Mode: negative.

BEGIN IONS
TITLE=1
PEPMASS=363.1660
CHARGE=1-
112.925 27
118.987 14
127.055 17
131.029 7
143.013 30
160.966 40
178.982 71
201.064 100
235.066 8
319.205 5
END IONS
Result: Ion formula C16H27O9-; adduct and structure open. A better scan would help confirm this. Some main peaks are unassigned, so the spectrum may be mixed. Retention time: 1747 s. Energy setting: 35.

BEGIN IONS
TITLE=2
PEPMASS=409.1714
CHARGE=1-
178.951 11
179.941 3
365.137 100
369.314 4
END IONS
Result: Ion formula C17H29O11-; adduct and structure open. A better scan would help confirm this. Some main peaks are unassigned, so the spectrum may be mixed. Retention time: 1709 s. Energy setting: 35.

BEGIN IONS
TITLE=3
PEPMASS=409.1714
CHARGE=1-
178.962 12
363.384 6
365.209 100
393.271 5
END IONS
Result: Ion formula C17H29O11-; adduct and structure open. A better scan would help confirm this. Some main peaks are unassigned, so the spectrum may be mixed. Retention time: 1706 s. Energy setting: 35.

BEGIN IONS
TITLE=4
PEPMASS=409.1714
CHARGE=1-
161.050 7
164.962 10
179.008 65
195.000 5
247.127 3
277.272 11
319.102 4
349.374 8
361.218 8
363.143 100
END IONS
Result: Ion formula C17H29O11-; adduct and structure open. A better scan would help confirm this. Some main peaks are unassigned, so the spectrum may be mixed. Retention time: 1698 s. Energy setting: 35.

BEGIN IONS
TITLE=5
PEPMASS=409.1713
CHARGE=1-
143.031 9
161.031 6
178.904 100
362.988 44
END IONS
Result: Tentative composition C17H29O11-. A better scan would help confirm this. Some main peaks are unassigned, so the spectrum may be mixed. Retention time: 1721 s. Energy setting: 35.

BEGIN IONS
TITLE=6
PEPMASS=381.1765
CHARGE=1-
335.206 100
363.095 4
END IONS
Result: Tentative composition C16H29O10-. A better scan would help confirm this. Some main peaks are unassigned, so the spectrum may be mixed. Retention time: 1740 s. Energy setting: 35.

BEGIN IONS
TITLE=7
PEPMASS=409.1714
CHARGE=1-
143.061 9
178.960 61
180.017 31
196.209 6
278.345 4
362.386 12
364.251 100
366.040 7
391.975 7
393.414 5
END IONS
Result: Ion formula C17H29O11-; adduct and structure open. A better scan would help confirm this. Some main peaks are unassigned, so the spectrum may be mixed. Retention time: 1707 s. Energy setting: 35.

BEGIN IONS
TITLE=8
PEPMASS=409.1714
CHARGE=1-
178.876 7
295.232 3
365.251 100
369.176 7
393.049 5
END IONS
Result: Ion formula C17H29O11-; adduct and structure open. A better scan would help confirm this. Some main peaks are unassigned, so the spectrum may be mixed. Retention time: 1702 s. Energy setting: 35.

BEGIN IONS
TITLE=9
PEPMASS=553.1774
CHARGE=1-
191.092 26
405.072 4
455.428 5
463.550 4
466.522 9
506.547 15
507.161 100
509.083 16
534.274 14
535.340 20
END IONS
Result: Candidate ion formulas, none certain: C30H28F3N2O3S-, score 0.27. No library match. Retention time: 1715 s. Energy setting: 35.

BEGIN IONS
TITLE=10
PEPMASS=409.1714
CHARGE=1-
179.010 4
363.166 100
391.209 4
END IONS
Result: Ion formula C17H29O11-; adduct and structure open. A better scan would help confirm this. Retention time: 1749 s. Energy setting: 35.
Fragment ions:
- m/z 363.166 C16H27O9-

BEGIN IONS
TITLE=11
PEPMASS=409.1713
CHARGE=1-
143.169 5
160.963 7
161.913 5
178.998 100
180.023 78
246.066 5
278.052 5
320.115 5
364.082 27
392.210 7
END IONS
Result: Tentative composition C17H29O11-. A better scan would help confirm this. Retention time: 1723 s. Energy setting: 35.

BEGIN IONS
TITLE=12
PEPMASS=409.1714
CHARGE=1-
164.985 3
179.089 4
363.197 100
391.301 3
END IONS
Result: Tentative composition C17H29O11-. A better scan would help confirm this. Some main peaks are unassigned, so the spectrum may be mixed. Retention time: 1752 s. Energy setting: 35.

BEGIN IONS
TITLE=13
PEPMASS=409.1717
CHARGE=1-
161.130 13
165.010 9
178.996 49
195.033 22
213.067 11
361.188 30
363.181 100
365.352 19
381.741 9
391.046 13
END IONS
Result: Ion formula C17H29O11-; adduct and structure open. A better scan would help confirm this. Some main peaks are unassigned, so the spectrum may be mixed. Retention time: 1696 s. Energy setting: 35.

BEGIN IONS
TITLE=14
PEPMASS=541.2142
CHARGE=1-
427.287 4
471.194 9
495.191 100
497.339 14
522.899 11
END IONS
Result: Tentative composition C22H37O15-. This ion alone may not settle the call. Some main peaks are unassigned, so the spectrum may be mixed. Retention time: 1710 s. Energy setting: 35.

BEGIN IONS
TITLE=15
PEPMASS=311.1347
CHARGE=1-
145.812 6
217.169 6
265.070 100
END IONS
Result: Tentative composition C12H23O9-. A better scan would help confirm this. Some main peaks are unassigned, so the spectrum may be mixed. Retention time: 1701 s. Energy setting: 35.

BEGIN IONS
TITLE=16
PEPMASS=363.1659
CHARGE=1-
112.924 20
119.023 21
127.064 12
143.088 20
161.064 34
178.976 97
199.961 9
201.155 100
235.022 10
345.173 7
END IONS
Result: Ion formula C16H27O9-; adduct and structure open. A better scan would help confirm this. Some main peaks are unassigned, so the spectrum may be mixed. Retention time: 1742 s. Energy setting: 35.

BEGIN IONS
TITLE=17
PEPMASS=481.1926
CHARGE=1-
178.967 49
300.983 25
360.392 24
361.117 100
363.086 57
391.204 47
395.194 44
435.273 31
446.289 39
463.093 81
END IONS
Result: Tentative composition C20H33O13-. A better scan would help confirm this. Some main peaks are unassigned, so the spectrum may be mixed. Retention time: 1724 s. Energy setting: 35.

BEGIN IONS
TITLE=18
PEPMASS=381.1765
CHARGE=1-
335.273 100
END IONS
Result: Tentative composition C16H29O10-. A better scan would help confirm this. Some main peaks are unassigned, so the spectrum may be mixed. Retention time: 1745 s. Energy setting: 35.

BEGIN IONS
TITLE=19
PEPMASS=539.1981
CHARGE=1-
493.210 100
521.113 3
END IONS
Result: Candidate ion formulas, none certain: C30H30F3N2O2S-, score 0.62. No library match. Retention time: 1737 s. Energy setting: 35.

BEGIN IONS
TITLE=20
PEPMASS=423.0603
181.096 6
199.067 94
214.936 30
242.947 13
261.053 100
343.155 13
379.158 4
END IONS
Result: Ion formula C15H19O12S-; adduct and structure open. A better scan would help confirm this. Some main peaks are unassigned, so the spectrum may be mixed. Retention time: 1730 s. Energy setting: 35.

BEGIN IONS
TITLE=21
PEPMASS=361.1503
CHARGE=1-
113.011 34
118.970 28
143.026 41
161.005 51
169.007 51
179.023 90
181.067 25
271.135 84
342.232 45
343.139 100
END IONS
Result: Tentative composition C16H25O9-. Some main peaks are unassigned, so the spectrum may be mixed. Retention time: 1712 s. Energy setting: 35.

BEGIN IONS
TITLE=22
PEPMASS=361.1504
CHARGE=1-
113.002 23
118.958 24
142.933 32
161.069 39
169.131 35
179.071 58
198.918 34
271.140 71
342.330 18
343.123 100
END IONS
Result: Tentative composition C16H25O9-. Some main peaks are unassigned, so the spectrum may be mixed. Retention time: 1717 s. Energy setting: 35.

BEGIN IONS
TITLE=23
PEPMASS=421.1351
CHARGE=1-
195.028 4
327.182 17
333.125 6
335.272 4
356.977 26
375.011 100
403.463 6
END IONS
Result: Tentative composition C17H25O12-. This ion alone may not settle the call. Some main peaks are unassigned, so the spectrum may be mixed. Retention time: 1707 s. Energy setting: 35.

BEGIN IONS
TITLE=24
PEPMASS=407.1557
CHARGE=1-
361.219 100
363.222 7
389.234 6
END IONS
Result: Ion formula C17H27O11-; adduct and structure open. A better scan would help confirm this. Some main peaks are unassigned, so the spectrum may be mixed. Retention time: 1697 s. Energy setting: 35.

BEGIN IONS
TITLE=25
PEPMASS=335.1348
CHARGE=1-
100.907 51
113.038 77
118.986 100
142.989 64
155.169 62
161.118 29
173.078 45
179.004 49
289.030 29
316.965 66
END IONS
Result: Tentative composition C14H23O9-. Some main peaks are unassigned, so the spectrum may be mixed. Retention time: 1706 s. Energy setting: 35.

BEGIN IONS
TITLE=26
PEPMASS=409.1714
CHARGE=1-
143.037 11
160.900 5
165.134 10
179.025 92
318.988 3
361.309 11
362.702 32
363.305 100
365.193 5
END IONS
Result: Ion formula C17H29O11-; adduct and structure open. A better scan would help confirm this. Some main peaks are unassigned, so the spectrum may be mixed. Retention time: 1700 s. Energy setting: 35.

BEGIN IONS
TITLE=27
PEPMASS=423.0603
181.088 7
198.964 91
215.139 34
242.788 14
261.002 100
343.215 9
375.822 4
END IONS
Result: Ion formula C15H19O12S-; adduct and structure open. A better scan would help confirm this. Some main peaks are unassigned, so the spectrum may be mixed. Retention time: 1728 s. Energy setting: 35.

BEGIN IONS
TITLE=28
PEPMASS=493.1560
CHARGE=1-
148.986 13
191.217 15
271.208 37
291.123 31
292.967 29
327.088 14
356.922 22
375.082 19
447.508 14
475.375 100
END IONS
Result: Tentative composition C20H29O14-. Some main peaks are unassigned, so the spectrum may be mixed. Retention time: 1716 s. Energy setting: 35.

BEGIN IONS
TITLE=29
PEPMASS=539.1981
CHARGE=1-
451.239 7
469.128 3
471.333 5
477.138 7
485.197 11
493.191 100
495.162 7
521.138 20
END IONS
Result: Tentative composition C22H35O15-. Retention time: 1711 s. Energy setting: 35.
Fragment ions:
- m/z 493.191 C21H33O13-

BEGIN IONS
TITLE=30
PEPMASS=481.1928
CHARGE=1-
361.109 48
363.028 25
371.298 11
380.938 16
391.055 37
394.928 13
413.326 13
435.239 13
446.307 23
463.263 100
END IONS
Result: Tentative composition C20H33O13-. A better scan would help confirm this. Some main peaks are unassigned, so the spectrum may be mixed. Retention time: 1720 s. Energy setting: 35.

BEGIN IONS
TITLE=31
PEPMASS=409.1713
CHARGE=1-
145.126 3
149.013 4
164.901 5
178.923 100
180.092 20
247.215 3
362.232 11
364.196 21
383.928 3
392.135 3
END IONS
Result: Tentative composition C17H29O11-. A better scan would help confirm this. Some main peaks are unassigned, so the spectrum may be mixed. Retention time: 1724 s. Energy setting: 35.

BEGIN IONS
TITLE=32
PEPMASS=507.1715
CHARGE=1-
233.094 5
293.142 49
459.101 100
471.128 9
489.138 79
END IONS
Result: Formula: undetermined. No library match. Retention time: 1751 s. Energy setting: 35.

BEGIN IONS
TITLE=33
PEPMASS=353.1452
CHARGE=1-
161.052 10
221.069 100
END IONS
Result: Tentative composition C14H25O10-. Some main peaks are unassigned, so the spectrum may be mixed. Retention time: 1732 s. Energy setting: 35.

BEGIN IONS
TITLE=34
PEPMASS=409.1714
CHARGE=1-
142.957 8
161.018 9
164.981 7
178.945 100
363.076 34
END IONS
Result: Tentative composition C17H29O11-. A better scan would help confirm this. Some main peaks are unassigned, so the spectrum may be mixed. Retention time: 1726 s. Energy setting: 35.

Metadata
Listed for the study as a whole: Petroselinum crispum, blank sample
MS platform: LTQ-FT (Thermo Fisher Scientific)
Run details: treatment: greenhouse grown, 34S labeled; tissue: shoot; cultivar: Paramount; organism: Petroselinum crispum
Dataset: LC-MS analysis of parsley
Accession: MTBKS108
